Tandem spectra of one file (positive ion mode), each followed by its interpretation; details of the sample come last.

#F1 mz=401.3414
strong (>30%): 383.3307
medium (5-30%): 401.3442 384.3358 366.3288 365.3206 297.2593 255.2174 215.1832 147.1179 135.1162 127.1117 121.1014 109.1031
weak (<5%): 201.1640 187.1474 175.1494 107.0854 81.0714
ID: Tentatively 24-oxocholesterol (LMST01010133), CC(C)C(=O)CCC(C)C1CCC2C3CC=C4CC(O)CCC4(C)C3CCC12C or a related isomer (C27H44O2, [M+H]+). (p = 0.57). Observed at 5.3 min.
Structure candidates for C27H44O2 [M+H]+, most likely first: 24-oxocholesterol (LMST01010133), CC(C)C(=O)CCC(C)C1CCC2C3CC=C4CC(O)CCC4(C)C3CCC12C: 26% | other: 74%
Peak formulas, by exact mass: 107.0854 = C8H11+ | 121.1014 = C9H13+ | 127.1117 = C8H15O+ | 147.1179 = C11H15+ | 201.1640 = C15H21+ | 297.2593 = C22H33+ | 365.3206 = C27H41+ (2 H2O lost) | 383.3307 = C27H43O+ (H2O lost) | 401.3442 = precursor

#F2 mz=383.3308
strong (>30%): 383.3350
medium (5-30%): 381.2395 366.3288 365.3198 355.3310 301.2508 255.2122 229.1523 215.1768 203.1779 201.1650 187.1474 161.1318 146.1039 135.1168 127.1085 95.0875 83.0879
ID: Losses from the precursor: H2O to 365.3198. Low-mass fragments fit 135.1168 C10H15+. Observed at 5.3 min.

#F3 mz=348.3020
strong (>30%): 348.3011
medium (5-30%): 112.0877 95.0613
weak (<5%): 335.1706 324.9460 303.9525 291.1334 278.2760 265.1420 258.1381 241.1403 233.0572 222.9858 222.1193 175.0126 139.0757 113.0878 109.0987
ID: Tentatively histamine-C16:1, CCCCCCC=CCCCCCCCC(=O)NCCc1ncc[nH]1 or a related isomer (C21H37N3O, [M+H]+). Observed at 5.3 min.

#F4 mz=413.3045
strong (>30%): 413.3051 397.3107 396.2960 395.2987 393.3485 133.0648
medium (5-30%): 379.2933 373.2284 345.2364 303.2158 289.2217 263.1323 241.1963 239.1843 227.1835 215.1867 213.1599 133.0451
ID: Best ion formula, uncertain: C27H41O3+. Observed at 5.4 min.

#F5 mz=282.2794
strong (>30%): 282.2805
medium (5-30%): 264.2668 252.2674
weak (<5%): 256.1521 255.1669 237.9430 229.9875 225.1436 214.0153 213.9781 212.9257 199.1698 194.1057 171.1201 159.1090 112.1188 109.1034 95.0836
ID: Best ion formula, uncertain: C18H36NO+. Observed at 5.4 min.

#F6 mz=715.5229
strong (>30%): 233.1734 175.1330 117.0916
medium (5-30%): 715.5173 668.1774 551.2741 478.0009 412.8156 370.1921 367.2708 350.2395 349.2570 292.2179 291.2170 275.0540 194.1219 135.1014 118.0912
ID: Best ion formula, uncertain: C36H75O13+. (p = 0.57). Observed at 5.4 min.
Structure candidates for C36H74O13 [M+H]+, most likely first: PPG (12), CC(O)COC(C)COC(C)COC(C)COC(C)COC(C)COC(C)COC(C)COC(C)COC(C)COC(C)COC(C)CO: 21% | OCCCOCCCOCCCOCCCOCCCOCCCOCCCOCCCOCCCOCCCOCCCOCCCO: 7% | other: 72%
Peak formulas, by exact mass: 117.0916 = C6H13O2+ | 135.1014 = C6H15O3+ | 175.1330 = C9H19O3+ | 291.2170 = C15H31O5+ | 367.2708 = C18H39O7+ | 715.5173 = precursor

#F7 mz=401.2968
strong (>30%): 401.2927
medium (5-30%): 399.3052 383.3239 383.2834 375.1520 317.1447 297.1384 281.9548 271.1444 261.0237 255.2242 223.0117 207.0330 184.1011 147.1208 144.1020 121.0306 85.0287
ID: Low-mass fragments fit 85.0287 C4H5O2+. Observed at 5.5 min.

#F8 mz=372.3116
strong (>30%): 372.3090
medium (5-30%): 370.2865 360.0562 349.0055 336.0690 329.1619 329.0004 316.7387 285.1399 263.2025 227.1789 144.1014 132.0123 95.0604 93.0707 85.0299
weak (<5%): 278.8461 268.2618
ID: Low-mass fragments fit 95.0604 C5H7N2+, 93.0707 C7H9+. Observed at 5.6 min.

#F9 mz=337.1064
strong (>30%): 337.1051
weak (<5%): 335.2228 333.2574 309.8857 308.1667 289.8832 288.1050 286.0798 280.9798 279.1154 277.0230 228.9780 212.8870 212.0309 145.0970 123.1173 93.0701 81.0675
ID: Best ion formula, uncertain: C18H18NaO5+. This ion alone may not settle the call. Observed at 5.6 min.

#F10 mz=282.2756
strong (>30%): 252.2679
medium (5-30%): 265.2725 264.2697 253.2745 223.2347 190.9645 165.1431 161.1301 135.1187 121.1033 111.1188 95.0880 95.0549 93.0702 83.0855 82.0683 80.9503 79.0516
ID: Not annotated. Observed at 5.6 min.

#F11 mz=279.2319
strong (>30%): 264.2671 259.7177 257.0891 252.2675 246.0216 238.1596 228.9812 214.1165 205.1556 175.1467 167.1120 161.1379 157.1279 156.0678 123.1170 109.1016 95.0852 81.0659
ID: Low-mass fragments fit 123.1170 C9H15+, 109.1016 C8H13+, 95.0852 C7H11+. Observed at 5.6 min.

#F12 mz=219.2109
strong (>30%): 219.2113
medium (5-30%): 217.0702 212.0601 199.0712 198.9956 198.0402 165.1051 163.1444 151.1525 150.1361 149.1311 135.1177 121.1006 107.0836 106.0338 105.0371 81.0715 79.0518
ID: Best ion formula, uncertain: C16H27+. Observed at 5.7 min.

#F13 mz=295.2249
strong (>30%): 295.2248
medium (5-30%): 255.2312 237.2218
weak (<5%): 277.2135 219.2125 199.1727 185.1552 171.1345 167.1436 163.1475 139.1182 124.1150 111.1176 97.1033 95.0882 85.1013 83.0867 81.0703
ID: Best ion formula, uncertain: C16H32NaO3+. A better scan would help confirm this. Observed at 5.7 min.

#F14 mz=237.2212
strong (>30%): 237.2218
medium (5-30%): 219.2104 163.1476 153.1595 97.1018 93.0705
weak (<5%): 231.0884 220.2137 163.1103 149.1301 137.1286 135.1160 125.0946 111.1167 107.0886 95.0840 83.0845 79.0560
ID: Ion formula C16H29O+; adduct and structure open. (p = 1.00). Observed at 5.7 min.
Peak formulas, by exact mass: 93.0705 = C7H9+ | 97.1018 = C7H13+ | 111.1167 = C8H15+ | 219.2104 = C16H27+ (H2O lost) | 237.2218 = precursor

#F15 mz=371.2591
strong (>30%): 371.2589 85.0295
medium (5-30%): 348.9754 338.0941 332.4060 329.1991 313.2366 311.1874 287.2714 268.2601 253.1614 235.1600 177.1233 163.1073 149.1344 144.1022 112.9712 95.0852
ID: Best ion formula, uncertain: C24H35O3+. A better scan would help confirm this. Observed at 5.7 min.

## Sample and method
Organism or sample type: Homo sapiens
MS platform: impact
Extract: ethanol-water (9:1)
Method: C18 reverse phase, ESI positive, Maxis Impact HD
Clinical group: healthy
Material: feces
Time: day 6
Project: Malawi Legume Study
